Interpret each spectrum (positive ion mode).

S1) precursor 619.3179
120.0823|0.05, 133.0597|0.05 = C4H9N2O3+
156.0731|0.06, 278.0776|0.04
284.1159|0.06, 309.0690|0.08
311.1688|0.05, 312.2209|0.05
316.1833|0.06, 452.9330|0.04
455.4922|0.05, 560.0256|0.05
582.5695|0.06, 619.3167|1.00 = precursor
Likely formula C26H44N8O8 ([M+Na]+, ion C26H44N8NaO8+). Class: Polypeptides. This ion alone may not settle the call. Eluted at 11.4 min.

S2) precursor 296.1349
55.0171|0.17 = C3H3O+, 70.0659|0.13 = C4H8N+
72.0796|0.18, 81.0451|0.24 = C4H5N2+
83.0855|0.12 = C6H11+, 84.9571|0.12
95.0604|0.14 = C5H7N2+, 101.0953|0.19 = C6H13O+
110.0709|1.00 = C5H8N3+, 205.1031|0.15
223.1516|0.12, 234.1378|0.12
240.0308|0.12, 260.1136|0.19 = C12H14N5O2+ (loss of 2 H2O)
Tentative composition C12H18N5O4+. Eluted at 11.7 min.

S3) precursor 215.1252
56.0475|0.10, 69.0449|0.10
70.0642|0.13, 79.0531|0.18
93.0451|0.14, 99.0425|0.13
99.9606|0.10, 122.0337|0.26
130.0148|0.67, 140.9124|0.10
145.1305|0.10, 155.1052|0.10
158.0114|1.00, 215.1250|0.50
Fragments with one fitting formula: 93.0451 C5H5N2+, 70.0642 C4H8N+, 69.0449 C3H5N2+. No confident formula. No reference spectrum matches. Eluted at 11.7 min.

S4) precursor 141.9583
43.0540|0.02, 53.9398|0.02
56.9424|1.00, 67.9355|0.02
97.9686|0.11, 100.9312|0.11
Likely inorganic or metal-containing ion. Eluted at 11.7 min.

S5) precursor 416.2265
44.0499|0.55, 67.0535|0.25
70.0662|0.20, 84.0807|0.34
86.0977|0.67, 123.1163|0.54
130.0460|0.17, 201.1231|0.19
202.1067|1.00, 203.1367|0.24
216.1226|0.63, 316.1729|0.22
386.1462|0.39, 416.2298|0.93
Fragments with one fitting formula: 123.1163 C9H15+, 84.0807 C5H10N+, 67.0535 C5H7+, 44.0499 C2H6N+. No confident formula. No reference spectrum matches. Eluted at 11.7 min.

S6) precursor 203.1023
42.0345|0.04 = C2H4N+, 60.0448|0.76 = C2H6NO+
70.0654|0.65 = C4H8N+, 114.0552|0.02
116.0707|1.00 = C5H10NO2+ (loss of C3H5NO2)
Likely Ser-Pro, NC(CO)C(=O)N1CCCC1C(=O)O or a close isomer (C8H14N2O4, [M+H]+). Eluted at 11.8 min.
Possible structures for C8H14N2O4 [M+H]+ (probability): 71% Ser-Pro, NC(CO)C(=O)N1CCCC1C(=O)O; 29% none of these

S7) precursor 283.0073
45.0337|0.05 = C2H5O+, 89.0589|0.04
117.0567|0.15 = C8H7N+•, 131.0723|0.02
143.0724|0.22 = C10H9N+•, 145.0512|0.05
158.0828|0.09, 187.0622|0.03
195.9732|0.03, 209.9917|0.03
221.9913|0.04, 223.9697|1.00 = C9H7BrNO+ (loss of C2H5NO)
237.0036|0.05, 265.9797|0.53 = C11H9BrNO2+ (loss of NH3)
Tentatively 5-Bromo-tryptophan, NC(Cc1c[nH]c2ccc(Br)cc12)C(=O)O or a related isomer (C11H11BrN2O2, [M+H]+). Class: Indoles and derivatives. Eluted at 12.3 min.
Possible structures for C11H11BrN2O2 [M+H]+ (probability): 22% 5-Bromo-tryptophan, NC(Cc1c[nH]c2ccc(Br)cc12)C(=O)O; 18% 2-amino-3-(6-bromo-1H-indol-3-yl)propanoic acid, NC(Cc1c[nH]c2cc(Br)ccc12)C(=O)O; 60% none of these

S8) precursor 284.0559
85.0284|0.10 = C4H5O2+, 107.0725|0.09
136.0756|0.55, 205.0701|1.00 = C9H10F3NO+•
220.0576|0.08 = C9H9F3NO2+ (loss of CH4OS), 284.0551|0.30 = precursor
[M+H]+ of C10H12F3NO3S; best candidate, uncertain: Cc1c(OCC(F)(F)F)ccnc1CS(C)(=O)=O. Eluted at 12.4 min.
Possible structures for C10H12F3NO3S [M+H]+ (probability): 56% Cc1c(OCC(F)(F)F)ccnc1CS(C)(=O)=O; 8% Cc1c(OCC(F)(F)F)ccnc1CS(=O)CO; 36% none of these

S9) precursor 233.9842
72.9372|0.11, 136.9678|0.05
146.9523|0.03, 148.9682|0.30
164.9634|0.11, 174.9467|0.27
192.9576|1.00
Likely inorganic or metal-containing ion. Eluted at 12.5 min.

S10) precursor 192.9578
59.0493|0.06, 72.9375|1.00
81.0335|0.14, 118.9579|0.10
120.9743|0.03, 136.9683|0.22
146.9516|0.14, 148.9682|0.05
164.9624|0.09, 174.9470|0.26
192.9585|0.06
Likely inorganic or metal-containing ion. Eluted at 12.5 min.

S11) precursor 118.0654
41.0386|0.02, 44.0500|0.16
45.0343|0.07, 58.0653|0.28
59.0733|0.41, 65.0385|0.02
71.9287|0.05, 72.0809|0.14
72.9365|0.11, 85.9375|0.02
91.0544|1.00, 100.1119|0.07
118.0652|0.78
Ion formula C8H8N+; adduct and structure open. May be an in-source fragment. Eluted at 12.5 min.

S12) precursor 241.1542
44.0495|0.11 = C2H6N+, 70.0659|0.21 = C4H8N+
71.0487|0.09 = C4H7O+, 98.0600|0.10 = C5H8NO+
98.0966|0.06 = C6H12N+, 100.0750|1.00 = C5H10NO+
125.0678|0.11, 142.0863|0.07 = C7H12NO2+ (loss of C5H9NO)
153.1366|0.08, 163.1114|0.05 = C11H15O+ (loss of CH6N2O2)
181.1326|0.31 = C10H17N2O+ (loss of C2H4O2), 196.0983|0.07
209.1277|0.07 = C11H17N2O2+ (loss of CH4O), 241.1553|0.08 = precursor
Tentative composition C12H21N2O3+. Eluted at 12.6 min.
Possible structures for C12H20N2O3 [M+H]+ (probability): 34% Methylcordysinin A, COC1CCC2C(=O)NC(CC(C)C)C(=O)N12; 5% Gallaecimonamide B, COC12CCCN1C(=O)C(CC(C)C)NC2=O; 61% none of these

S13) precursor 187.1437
55.0539|0.87 = C4H7+, 56.0494|0.36 = C3H6N+
57.0332|0.38 = C3H5O+, 70.9576|0.36
72.0811|1.00 = C4H10N+, 73.0514|0.39
74.0605|0.42 = C3H8NO+, 75.1007|0.50
81.0699|0.50 = C6H9+, 84.0433|0.64 = C4H6NO+
85.0396|0.32 = C3H5N2O+, 86.0602|0.53 = C4H8NO+
86.0958|0.61 = C5H12N+, 142.1252|0.39
Tentative composition C9H19N2O2+. Eluted at 12.7 min.

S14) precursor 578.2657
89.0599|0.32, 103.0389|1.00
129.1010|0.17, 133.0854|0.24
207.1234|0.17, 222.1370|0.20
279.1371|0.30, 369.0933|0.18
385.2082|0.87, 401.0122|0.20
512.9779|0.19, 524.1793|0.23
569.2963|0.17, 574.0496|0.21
Fragments with one fitting formula: 103.0389 C4H7O3+, 89.0599 C4H9O2+. No confident formula. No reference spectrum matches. Eluted at 12.8 min.

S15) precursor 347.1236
138.0535|0.13, 164.0692|0.16
182.0805|0.20 = C9H12NO3+, 226.0853|0.17 = C14H12NO2+
241.0969|0.23 = C14H13N2O2+, 268.0950|0.25 = C16H14NO3+ (loss of CH5NO3)
269.0912|0.24 = C15H13N2O3+ (loss of C2H6O3), 284.0888|0.25
286.1062|0.17 = C16H16NO4+ (loss of CH3NO2), 287.1010|0.49 = C15H15N2O4+ (loss of C2H4O2)
301.1173|0.35 = C16H17N2O4+ (loss of CH2O2), 319.1260|0.23
329.1109|0.14 = C17H17N2O5+ (loss of H2O), 347.1232|1.00 = precursor
Likely formula C17H18N2O6 ([M+H]+, ion C17H19N2O6+). Eluted at 12.8 min.

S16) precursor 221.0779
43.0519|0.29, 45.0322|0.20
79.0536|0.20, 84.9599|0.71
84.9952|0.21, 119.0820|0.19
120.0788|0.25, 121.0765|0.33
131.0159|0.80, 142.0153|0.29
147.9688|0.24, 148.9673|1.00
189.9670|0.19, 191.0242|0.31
Fragments with one fitting formula: 79.0536 C6H7+. No confident formula. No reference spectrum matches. Eluted at 12.8 min.

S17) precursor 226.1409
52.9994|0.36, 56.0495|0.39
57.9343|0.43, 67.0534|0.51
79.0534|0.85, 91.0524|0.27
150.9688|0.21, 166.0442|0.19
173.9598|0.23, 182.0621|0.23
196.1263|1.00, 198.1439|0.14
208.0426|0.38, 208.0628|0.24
Fragments with one fitting formula: 56.0495 C3H6N+. No confident formula. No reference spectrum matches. Eluted at 12.8 min.

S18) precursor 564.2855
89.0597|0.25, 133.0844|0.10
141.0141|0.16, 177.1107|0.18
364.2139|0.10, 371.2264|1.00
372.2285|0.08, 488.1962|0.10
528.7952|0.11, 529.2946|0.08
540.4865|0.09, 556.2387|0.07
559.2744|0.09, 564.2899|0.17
Fragments with one fitting formula: 89.0597 C4H9O2+. No confident formula. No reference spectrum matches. Eluted at 12.9 min.

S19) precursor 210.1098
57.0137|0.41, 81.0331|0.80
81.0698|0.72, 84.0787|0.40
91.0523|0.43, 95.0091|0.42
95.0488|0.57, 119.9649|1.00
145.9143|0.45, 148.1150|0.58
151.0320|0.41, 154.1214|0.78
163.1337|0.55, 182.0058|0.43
Fragments with one fitting formula: 81.0698 C6H9+. No confident formula. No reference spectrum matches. Eluted at 12.9 min.

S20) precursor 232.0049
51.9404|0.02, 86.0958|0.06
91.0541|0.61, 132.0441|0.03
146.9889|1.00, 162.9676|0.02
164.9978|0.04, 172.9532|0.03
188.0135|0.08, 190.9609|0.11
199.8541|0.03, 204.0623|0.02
No confident formula. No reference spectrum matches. Eluted at 12.9 min.

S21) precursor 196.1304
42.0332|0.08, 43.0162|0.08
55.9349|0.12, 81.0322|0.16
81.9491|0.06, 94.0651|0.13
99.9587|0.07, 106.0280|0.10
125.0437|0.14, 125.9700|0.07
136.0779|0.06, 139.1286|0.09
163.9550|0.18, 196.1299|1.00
Fragments with one fitting formula: 42.0332 C2H4N+. No confident formula. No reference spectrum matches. Eluted at 13.0 min.

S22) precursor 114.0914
41.0390|0.35 = C3H5+ (loss of C3H7NO), 43.0546|0.23 = C3H7+ (loss of C3H5NO)
44.0138|0.25 = CH2NO+ (loss of C5H10), 44.0501|0.07 = C2H6N+ (loss of C4H6O)
53.9394|0.03, 55.9344|0.03
56.0490|0.03, 57.9346|0.04
58.0654|0.03, 69.0701|0.21 = C5H9+ (loss of CH3NO)
71.0859|0.04, 72.9369|1.00
79.0564|0.02, 97.0629|0.04
Likely formula C6H11NO ([M+H]+, ion C6H12NO+). Eluted at 13.0 min.
Possible structures for C6H11NO [M+H]+ (probability): 28% N-Formylpiperidine, O=CN1CCCCC1; 12% Caprolactam, OC1=NCCCCC1; 60% none of these

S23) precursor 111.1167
40.9702|0.08, 41.0391|1.00 = C3H5+ (loss of C5H10)
43.0178|0.08, 55.0546|0.34 = C4H7+ (loss of C4H8)
55.9344|0.06, 66.9858|0.07
67.0540|0.08 = C5H7+ (loss of C3H8), 68.9651|0.03
69.0693|0.16 = C5H9+ (loss of C3H6), 69.9340|0.04
69.9836|0.05, 81.0458|0.03
82.0528|0.03, 94.0464|0.04
Tentative composition C8H15+. May be an in-source fragment. Eluted at 13.1 min.

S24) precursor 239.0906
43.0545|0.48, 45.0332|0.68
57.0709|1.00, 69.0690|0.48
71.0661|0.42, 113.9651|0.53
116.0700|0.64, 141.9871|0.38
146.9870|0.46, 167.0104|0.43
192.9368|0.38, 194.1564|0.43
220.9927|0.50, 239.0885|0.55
Fragments with one fitting formula: 116.0700 C5H10NO2+, 69.0690 C5H9+, 45.0332 C2H5O+, 43.0545 C3H7+. No confident formula. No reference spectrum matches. Eluted at 13.2 min.

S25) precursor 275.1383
47.0683|0.12, 84.0458|0.14
84.0806|0.64 = C5H10N+, 102.0919|0.17 = C5H12NO+
121.1000|0.13 = C9H13+, 130.0663|0.18
130.0864|0.13 = C6H12NO2+, 137.0614|0.12
166.8705|0.15, 169.0755|0.11 = C11H9N2+
172.1113|1.00 = C12H14N+, 183.1012|0.11 = C10H15O3+ (loss of C5H4N2)
229.1313|0.29, 257.1256|0.19
Tentative composition C15H19N2O3+. Eluted at 13.2 min.

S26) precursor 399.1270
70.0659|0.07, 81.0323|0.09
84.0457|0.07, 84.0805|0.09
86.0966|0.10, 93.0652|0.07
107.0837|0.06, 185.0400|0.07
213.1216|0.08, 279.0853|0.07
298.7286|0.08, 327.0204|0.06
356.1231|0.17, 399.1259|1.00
Fragments with one fitting formula: 86.0966 C5H12N+, 84.0805 C5H10N+. No confident formula. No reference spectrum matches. Eluted at 13.3 min.

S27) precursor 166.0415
77.0394|0.03, 79.0545|0.04 = C6H7+ (loss of C3H2ClN)
81.0447|0.04, 82.0528|0.03
103.0535|0.21 = C8H7+ (loss of CH2ClN), 110.0715|0.07
115.0533|0.03, 120.0806|0.67
130.0650|0.29 = C9H8N+ (loss of HCl), 131.0727|1.00 = C9H9N+•
151.0194|0.03, 151.0946|0.02
166.0417|0.22 = precursor
Tentative composition C9H9ClN+. May be an in-source fragment. Eluted at 13.3 min.

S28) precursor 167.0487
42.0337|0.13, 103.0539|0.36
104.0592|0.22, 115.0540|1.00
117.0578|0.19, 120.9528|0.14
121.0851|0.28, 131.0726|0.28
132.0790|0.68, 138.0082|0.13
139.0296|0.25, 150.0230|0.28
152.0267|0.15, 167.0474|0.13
Tentative composition C12H7O+. May be an in-source fragment. Eluted at 13.4 min.

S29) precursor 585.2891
74.0600|0.18 = C3H8NO+, 116.0703|0.55 = C5H10NO2+
173.0918|1.00 = C7H13N2O3+, 260.1232|0.60 = C10H18N3O5+
326.1696|0.36 = C15H24N3O5+, 361.1702|0.28 = C14H25N4O7+
377.1801|0.19, 395.1920|0.49
408.1866|0.25, 413.2010|0.17 = C18H29N4O7+
434.2018|0.11, 452.2133|0.87 = C20H30N5O7+
470.2219|0.26 = C20H32N5O8+, 585.2874|0.22 = precursor
Tentative composition C25H41N6O10+. Eluted at 13.4 min.

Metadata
Sample origin: Homo sapiens
Acquired on: 6545 Q-TOF LC/MS
Study: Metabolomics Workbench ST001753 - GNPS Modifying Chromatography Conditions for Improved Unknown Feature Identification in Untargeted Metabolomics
